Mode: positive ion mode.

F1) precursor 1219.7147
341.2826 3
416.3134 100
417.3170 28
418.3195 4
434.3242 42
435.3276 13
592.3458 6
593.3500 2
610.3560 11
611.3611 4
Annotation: Ion C64H103N2O20+, likely [2M+H]+ of C32H51NO10; structure open. Another ion of the same compound would help confirm this. Elutes at 298 s.

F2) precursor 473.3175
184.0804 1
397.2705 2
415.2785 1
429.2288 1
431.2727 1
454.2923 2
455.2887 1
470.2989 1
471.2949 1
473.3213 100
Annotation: Best ion formula, uncertain: C27H46NaO5+. A better scan would help confirm this. Elutes at 370 s.

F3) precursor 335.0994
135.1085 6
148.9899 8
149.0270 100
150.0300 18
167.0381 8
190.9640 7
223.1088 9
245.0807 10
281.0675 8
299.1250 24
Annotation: Neutral losses: HCl to 299.1250. Formula candidates: C12H20N2O7P+ (73% of fragment height). Elutes at 377 s.

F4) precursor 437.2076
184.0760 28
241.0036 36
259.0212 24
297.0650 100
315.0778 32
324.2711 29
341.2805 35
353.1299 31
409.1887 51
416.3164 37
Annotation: Not annotated. Elutes at 384 s.

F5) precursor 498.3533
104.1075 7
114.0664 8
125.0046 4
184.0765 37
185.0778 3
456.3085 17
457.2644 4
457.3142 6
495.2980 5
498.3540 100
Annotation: Neutral losses: C3H6 to 456.3085. Small ions: 104.1075 C5H14NO+. Formula candidates: C26H48N3O6+ (75% of fragment height). Elutes at 403 s.

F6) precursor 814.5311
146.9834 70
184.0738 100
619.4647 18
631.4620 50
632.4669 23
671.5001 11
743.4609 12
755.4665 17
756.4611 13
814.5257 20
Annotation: Best ion formula, uncertain: C45H78NNaO8P+. Another ion of the same compound would help confirm this. Elutes at 550 s.
Annotated peaks: 743.4609 = C41H69NaO8P+ (C4H9N lost); 755.4665 = C42H69NaO8P+ (C3H9N lost); 756.4611 = C41H68NNaO8P+ (C4H10 lost)

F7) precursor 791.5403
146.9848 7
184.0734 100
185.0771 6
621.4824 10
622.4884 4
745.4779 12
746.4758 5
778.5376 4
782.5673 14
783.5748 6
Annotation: Best ion formula, uncertain: C45H77NO8P+. Elutes at 605 s.

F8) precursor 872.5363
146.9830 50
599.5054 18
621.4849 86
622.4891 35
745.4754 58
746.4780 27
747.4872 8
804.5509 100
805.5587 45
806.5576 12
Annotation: Best ion formula, uncertain: C47H80NNaO10P+. Another ion of the same compound would help confirm this. Elutes at 623 s.

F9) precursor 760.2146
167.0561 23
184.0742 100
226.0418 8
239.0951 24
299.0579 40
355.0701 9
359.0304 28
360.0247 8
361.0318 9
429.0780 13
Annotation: Likely siloxane background ion. Elutes at 787 s.

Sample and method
Source given for the study: animalia
Instrument: maXis
Preparation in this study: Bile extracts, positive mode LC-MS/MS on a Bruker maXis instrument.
Material: bile
Method: positive mode LC-MS/MS, maXis
Study: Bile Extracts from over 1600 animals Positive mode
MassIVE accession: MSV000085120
